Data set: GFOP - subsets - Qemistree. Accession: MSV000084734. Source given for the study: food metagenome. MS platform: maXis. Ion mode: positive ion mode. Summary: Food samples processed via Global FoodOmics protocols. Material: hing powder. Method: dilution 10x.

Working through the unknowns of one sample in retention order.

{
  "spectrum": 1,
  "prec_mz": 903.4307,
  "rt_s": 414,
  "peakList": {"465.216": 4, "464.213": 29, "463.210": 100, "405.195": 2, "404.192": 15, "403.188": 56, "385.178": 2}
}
Likely formula C26H32O6 ([2M+Na]+, ion C52H64NaO12+). This ion alone may not settle the call.

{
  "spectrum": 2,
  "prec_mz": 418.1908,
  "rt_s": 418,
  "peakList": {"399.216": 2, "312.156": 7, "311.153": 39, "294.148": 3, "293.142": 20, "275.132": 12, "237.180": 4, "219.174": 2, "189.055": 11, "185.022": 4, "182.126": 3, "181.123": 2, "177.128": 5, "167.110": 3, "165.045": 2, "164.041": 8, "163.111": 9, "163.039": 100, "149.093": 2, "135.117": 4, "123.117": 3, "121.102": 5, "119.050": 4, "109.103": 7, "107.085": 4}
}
No formula scored well. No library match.

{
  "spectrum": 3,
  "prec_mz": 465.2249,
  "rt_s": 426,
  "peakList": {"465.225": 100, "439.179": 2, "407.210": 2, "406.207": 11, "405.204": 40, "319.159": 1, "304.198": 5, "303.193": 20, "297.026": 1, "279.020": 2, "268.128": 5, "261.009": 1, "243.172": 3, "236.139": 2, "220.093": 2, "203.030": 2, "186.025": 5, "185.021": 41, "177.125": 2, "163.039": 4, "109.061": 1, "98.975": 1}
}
Likely formula C26H34O6 ([M+Na]+, ion C26H34NaO6+). Class: Prenol lipids.
Peaks: m/z 177.125 C10H18NaO+ | m/z 185.021 C9H6NaO3+ | m/z 243.172 C15H24NaO+ | m/z 303.193 C17H28NaO3+ | m/z 405.204 C24H30NaO4+ loss of C2H4O2 | m/z 465.225 C26H34NaO6+ precursor

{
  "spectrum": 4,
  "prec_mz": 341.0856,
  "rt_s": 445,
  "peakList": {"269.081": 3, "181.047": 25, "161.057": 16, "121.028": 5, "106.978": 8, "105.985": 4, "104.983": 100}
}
Tentative composition C14H22NaO4S2+.
Peaks: m/z 104.983 C3H5S2+ | m/z 121.028 C7H5O2+ | m/z 161.057 C8H10NaO2+ | m/z 181.047 C7H10NaO4+

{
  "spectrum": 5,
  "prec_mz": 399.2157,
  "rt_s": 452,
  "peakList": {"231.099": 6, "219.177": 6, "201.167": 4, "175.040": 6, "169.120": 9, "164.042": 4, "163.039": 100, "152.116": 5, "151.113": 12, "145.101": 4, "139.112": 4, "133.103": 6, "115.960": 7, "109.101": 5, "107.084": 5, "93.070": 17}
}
By mass alone: 109.101 C8H13+, 93.070 C7H9+. No formula scored well. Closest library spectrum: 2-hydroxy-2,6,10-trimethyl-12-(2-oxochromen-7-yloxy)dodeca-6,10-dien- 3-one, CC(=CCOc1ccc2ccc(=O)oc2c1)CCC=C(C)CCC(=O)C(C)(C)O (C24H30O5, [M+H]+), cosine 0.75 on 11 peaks; too weak to name it.

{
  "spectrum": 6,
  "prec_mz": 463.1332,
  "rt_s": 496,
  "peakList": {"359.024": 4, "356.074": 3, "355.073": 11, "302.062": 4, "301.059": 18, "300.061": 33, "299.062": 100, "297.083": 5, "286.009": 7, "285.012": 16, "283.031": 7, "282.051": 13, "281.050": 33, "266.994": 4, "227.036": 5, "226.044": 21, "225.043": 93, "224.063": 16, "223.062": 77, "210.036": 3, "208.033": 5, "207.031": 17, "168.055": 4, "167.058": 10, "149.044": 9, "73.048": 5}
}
No formula scored well. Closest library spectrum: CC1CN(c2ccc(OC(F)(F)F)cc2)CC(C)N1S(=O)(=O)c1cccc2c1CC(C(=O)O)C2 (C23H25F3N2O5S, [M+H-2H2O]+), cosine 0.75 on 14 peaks; too weak to name it.
